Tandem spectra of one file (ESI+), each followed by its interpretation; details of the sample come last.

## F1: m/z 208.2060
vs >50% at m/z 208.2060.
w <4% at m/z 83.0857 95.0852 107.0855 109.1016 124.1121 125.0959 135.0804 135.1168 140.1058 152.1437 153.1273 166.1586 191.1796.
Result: Ion C14H26N+, likely [M+H]+ of C14H25N; structure open. Retention time: 141 s. CE 23.
Annotated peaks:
- 83.0857 C6H11+ loss of C8H15N
- 95.0852 C7H11+ loss of C7H15N
- 107.0855 C8H11+ loss of C6H15N
- 109.1016 C8H13+ loss of C6H13N
- 124.1121 C8H14N+ loss of C6H12
- 135.1168 C10H15+ loss of C4H11N
- 152.1437 C10H18N+ loss of C4H8
- 166.1586 C11H20N+ loss of C3H6
- 191.1796 C14H23+ loss of NH3
- 208.2060 C14H26N+ precursor
Possible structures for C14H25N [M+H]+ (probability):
- 10% tetradec-7-enenitrile, CCCCCCC=CCCCCCC#N
- 90% other

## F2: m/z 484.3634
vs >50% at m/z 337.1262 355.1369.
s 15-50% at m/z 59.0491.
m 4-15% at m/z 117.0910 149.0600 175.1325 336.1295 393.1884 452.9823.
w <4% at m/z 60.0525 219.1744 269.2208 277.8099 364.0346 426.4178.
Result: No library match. No confident formula. The spectrum may be mixed. Retention time: 130 s. CE 23.

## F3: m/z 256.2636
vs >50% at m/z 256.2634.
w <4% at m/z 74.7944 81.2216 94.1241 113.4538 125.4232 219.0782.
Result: Ion formula probably C16H34NO+. This scan alone may not settle the call. Retention time: 137 s. CE 23.

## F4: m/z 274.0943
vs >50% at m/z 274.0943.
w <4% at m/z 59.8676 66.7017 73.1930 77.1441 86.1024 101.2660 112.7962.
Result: Ion formula probably C19H13O2+. What was isolated is the M+1 isotope of that ion. Retention time: 140 s. CE 23.

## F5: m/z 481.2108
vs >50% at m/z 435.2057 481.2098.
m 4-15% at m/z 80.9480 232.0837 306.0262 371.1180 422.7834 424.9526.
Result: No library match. No confident formula. Losses from the precursor: CH2O2 to 435.2057. Retention time: 140 s. CE 23.

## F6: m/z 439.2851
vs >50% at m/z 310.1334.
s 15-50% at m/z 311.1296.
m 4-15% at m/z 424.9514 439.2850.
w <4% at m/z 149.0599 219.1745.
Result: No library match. Tentative formulas, best first: C29H35N4+ (66% of fragment height). Retention time: 134 s. CE 23.

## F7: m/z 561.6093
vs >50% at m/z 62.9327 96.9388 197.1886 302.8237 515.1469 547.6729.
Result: Likely inorganic or metal-containing ion. Retention time: 141 s. CE 23.

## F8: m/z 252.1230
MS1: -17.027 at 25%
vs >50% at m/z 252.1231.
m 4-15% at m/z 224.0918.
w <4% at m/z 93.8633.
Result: Ion formula probably C13H18NO4+. This scan alone may not settle the call. Retention time: 139 s. CE 23.
Annotated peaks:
- 224.0918 C11H14NO4+ loss of C2H4
- 252.1231 C13H18NO4+ precursor
Possible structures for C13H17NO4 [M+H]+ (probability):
- 21% CCOC(=O)c1cc(C(=O)OCC)c(C)nc1C
- 79% other

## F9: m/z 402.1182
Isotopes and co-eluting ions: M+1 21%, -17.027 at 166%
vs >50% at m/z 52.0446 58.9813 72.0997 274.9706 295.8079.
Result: Ion formula probably C20H20NO8+. Another ion of the same compound would help confirm this. Some main peaks are unassigned, so the spectrum may be mixed. Retention time: 131 s. CE 23.

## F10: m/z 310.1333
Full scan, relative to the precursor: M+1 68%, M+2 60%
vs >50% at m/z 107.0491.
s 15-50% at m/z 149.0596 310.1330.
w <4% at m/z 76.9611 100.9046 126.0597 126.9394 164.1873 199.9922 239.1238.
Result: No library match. No confident formula. Retention time: 133 s. CE 23.

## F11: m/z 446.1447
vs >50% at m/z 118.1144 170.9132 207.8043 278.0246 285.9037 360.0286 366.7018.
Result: Ion formula probably C22H24NO9+. Another ion of the same compound would help confirm this. The spectrum may be mixed. Retention time: 146 s. CE 23.

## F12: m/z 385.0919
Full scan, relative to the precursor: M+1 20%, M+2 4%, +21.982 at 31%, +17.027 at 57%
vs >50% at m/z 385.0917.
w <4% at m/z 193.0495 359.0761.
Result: Tentatively O=C1OCCOC(=O)c2ccc(cc2)C(=O)OCCOC(=O)c2ccc1cc2 (C20H16O8, [M+H]+). This scan alone may not settle the call. Retention time: 141 s. CE 23.
Annotated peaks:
- 193.0495 C10H9O4+ loss of C10H8O4
- 359.0761 C18H15O8+ loss of C2H2
- 385.0917 C20H17O8+ precursor
Possible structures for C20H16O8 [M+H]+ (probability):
- 57% O=C1OCCOC(=O)c2ccc(cc2)C(=O)OCCOC(=O)c2ccc1cc2
- 3% O=C1OCCOC(=O)c2cccc(c2)C(=O)OCCOC(=O)c2cccc1c2
- 40% other

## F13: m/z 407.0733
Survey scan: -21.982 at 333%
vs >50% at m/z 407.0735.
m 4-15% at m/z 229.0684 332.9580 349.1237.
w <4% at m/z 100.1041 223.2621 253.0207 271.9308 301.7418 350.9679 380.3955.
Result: Ion formula probably C20H16NaO8+. Another ion of the same compound would help confirm this. Retention time: 129 s. CE 23.

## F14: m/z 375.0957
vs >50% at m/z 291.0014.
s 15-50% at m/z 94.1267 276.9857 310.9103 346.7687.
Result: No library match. Tentative formulas, best first: C20H24BrO2+ (55% of fragment height). Retention time: 143 s. CE 23.

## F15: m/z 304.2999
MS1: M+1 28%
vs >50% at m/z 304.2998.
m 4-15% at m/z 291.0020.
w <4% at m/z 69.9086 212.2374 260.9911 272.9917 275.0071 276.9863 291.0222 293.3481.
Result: Ion formula probably C21H38N+. Retention time: 130 s. CE 23.

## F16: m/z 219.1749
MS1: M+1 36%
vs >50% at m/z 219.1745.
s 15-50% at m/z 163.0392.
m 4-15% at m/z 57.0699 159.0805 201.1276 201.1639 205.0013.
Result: Ion formula probably C15H23O+. Retention time: 128 s. CE 23.

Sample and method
Source: Homo sapiens
MS platform: Thermo Orbitrap Exploris 240
Preparation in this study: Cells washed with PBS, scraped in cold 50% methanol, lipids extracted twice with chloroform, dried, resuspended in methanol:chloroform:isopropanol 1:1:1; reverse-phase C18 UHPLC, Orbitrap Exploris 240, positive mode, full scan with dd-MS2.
Run details: time: 24 hours post infection; material: cultured fibroblast cells; treatment: mock infection; strain: HFF-hTERT fibroblasts; chromatography: Reversed phase; Phenomenex Kinetex C18 (100 x 2.1mm,2.6um)
Study: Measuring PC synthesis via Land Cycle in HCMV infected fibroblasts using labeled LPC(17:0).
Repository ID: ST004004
